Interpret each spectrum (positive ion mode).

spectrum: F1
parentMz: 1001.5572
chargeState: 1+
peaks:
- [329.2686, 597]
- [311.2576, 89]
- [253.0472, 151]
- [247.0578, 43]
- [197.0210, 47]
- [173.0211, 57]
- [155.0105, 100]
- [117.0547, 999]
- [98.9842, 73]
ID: Tentatively the lipid LPG 16:0;O (C22H45O10P, [2M+H]+). This ion alone may not settle the call. Observed at 9.8 min.

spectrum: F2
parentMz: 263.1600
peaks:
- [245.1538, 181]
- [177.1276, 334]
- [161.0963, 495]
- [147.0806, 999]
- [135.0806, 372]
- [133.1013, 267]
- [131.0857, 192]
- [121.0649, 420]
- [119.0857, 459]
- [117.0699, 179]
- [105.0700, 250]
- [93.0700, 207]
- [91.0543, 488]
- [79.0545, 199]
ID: By mass alone: 93.0700 C7H9+. Candidate ion formulas, none certain: C11H23N2O5+ (76% of fragment height). Observed at 9.3 min.

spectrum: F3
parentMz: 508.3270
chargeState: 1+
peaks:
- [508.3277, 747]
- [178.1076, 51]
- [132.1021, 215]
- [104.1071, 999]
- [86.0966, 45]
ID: [M+H]+ of C28H45NO7; probably CCC=CCC=CCC=CCC=CCC=CCC(=O)OCC(O)COC(OCC[N+](C)(C)C)C(=O)[O-] or a near isomer. Observed at 9.5 min.
Chance of each structure for C28H45NO7 [M+H]+: 0.71 CCC=CCC=CCC=CCC=CCC=CCC(=O)OCC(O)COC(OCC[N+](C)(C)C)C(=O)[O-]; 0.29 not listed

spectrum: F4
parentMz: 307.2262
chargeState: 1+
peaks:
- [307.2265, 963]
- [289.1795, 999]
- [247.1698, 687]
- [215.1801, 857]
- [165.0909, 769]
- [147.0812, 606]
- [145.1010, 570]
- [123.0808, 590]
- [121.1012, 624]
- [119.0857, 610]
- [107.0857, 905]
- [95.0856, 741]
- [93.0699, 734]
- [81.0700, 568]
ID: Peaks explained: 215.1801 C16H23+, 107.0857 C8H11+. The ion is C19H31O3+. Observed at 9.5 min.
Chance of each structure for C19H30O3 [M+H]+: 0.16 Oxandrolone, CC12COC(=O)CC1CCC1C2CCC2(C)C1CCC2(C)O; 0.84 not listed

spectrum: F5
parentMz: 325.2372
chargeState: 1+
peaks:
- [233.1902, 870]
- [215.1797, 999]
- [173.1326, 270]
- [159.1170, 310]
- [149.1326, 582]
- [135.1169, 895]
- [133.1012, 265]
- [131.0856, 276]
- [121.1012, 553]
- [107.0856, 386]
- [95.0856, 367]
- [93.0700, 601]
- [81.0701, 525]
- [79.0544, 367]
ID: Fragments: 233.1902 C16H25O+, 215.1797 C16H23+, 135.1169 C10H15+, 93.0700 C7H9+. Probably MG 16:3, C19H32O4, as [M+H]+. Observed at 9.6 min.

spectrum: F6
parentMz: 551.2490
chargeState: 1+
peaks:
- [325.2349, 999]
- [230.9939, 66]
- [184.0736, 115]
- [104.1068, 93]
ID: Fragment formulas: 325.2349 C17H34NaO4+, 230.9939 C6H8NaO6S+. Probably SQMG 14:0, C23H44O11S, as [M+Na]+. Observed at 9.8 min.

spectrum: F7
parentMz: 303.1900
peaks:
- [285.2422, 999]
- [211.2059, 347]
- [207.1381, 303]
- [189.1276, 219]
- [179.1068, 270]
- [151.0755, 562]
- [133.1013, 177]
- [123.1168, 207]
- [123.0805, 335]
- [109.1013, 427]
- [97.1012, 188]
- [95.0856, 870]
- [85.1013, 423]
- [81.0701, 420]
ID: By mass alone: 123.1168 C9H15+, 123.0805 C8H11O+, 109.1013 C8H13+, 97.1012 C7H13+, 95.0856 C7H11+, 85.1013 C6H13+, 81.0701 C6H9+. Observed at 9.7 min.

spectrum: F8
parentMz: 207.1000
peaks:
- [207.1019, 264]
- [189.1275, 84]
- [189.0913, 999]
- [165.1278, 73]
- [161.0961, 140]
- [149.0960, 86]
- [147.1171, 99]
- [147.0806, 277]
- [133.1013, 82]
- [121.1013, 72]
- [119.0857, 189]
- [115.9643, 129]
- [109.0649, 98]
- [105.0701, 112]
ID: Assigned ions: 189.0913 C12H13O2+, 147.0806 C10H11O+, 119.0857 C9H11+. C12H15O3+; most likely C12H14O3 as [M+H]+. No structure assigned. Observed at 9.4 min.

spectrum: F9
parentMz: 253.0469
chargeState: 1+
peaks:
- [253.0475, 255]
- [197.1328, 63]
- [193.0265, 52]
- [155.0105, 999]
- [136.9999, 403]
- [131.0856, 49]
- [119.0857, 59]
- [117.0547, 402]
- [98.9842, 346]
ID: By mass alone: 117.0547 C5H9O3+. Candidate ion formulas, none certain: C8H14O7P+ (72% of fragment height); C13H10NaO4+ (65% of fragment height). Observed at 9.8 min.

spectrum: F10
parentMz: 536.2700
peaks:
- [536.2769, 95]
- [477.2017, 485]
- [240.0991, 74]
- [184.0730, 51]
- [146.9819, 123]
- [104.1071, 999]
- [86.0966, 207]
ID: By mass alone: 104.1071 C5H14NO+, 86.0966 C5H12N+. Possible markers: 104.1071 (choline). Observed at 9.4 min.

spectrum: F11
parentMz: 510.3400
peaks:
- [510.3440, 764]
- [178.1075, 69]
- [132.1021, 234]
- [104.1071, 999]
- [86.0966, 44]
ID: Assigned ions: 178.1075 C7H16NO4+, 132.1021 C6H14NO2+, 104.1071 C5H14NO+. [M+H]+ of C28H47NO7; probably LDGCC 18:4, CCC=CCC=CCC=CCC=CCCCCC(=O)OCC(O)COC(OCC[N+](C)(C)C)C(=O)[O-] or a near isomer. Observed at 9.6 min.
Chance of each structure for C28H47NO7 [M+H]+: 0.78 LDGCC 18:4, CCC=CCC=CCC=CCC=CCCCCC(=O)OCC(O)COC(OCC[N+](C)(C)C)C(=O)[O-]; 0.22 not listed

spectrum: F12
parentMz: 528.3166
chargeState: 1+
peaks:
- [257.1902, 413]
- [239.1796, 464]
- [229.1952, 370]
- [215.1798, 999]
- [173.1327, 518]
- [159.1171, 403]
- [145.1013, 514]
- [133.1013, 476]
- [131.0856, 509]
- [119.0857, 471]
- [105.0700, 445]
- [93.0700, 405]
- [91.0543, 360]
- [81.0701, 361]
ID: Main product ions: 215.1798 C16H23+, 173.1327 C13H17+, 131.0856 C10H11+, 119.0857 C9H11+. Best ion formula, uncertain: C27H46NO9+. Observed at 9.7 min.

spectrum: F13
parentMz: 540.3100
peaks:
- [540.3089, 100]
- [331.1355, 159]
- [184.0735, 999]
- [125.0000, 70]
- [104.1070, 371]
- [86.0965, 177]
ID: Candidate ion formulas, none certain: C28H47NO7P+ (85% of fragment height). The first would be C28H46NO7P as [M+H]+. Under C28H47NO7P+: main product ions: 184.0735 C5H15NO4P+, 125.0000 C2H6O4P+, 104.1070 C5H14NO+, 86.0965 C5H12N+. Observed at 9.8 min.

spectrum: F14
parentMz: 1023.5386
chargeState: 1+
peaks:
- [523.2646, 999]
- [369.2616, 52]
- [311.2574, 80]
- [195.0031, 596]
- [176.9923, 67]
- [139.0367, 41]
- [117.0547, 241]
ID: The ion is C44H90NaO20P2+. This ion alone may not settle the call. Some main peaks are unassigned, so the spectrum may be mixed. Observed at 9.8 min.

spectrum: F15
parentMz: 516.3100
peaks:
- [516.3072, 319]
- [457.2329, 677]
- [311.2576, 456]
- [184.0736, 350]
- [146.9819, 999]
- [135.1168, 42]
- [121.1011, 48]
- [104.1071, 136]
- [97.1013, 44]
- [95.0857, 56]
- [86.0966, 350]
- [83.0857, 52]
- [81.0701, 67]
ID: Best ion formula, uncertain: C26H47NO7P+. This scan alone may not settle the call. Observed at 9.7 min.

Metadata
Source given for the study: environmental samples
Acquired on: Q Exactive
Study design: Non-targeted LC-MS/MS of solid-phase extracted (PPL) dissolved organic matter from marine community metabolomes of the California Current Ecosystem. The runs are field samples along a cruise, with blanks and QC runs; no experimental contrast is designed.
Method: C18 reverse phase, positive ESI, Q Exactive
Material: seawater dissolved organic matter
Latitude and longitude as deposited: 34.85 N, 121.58 W
Extract: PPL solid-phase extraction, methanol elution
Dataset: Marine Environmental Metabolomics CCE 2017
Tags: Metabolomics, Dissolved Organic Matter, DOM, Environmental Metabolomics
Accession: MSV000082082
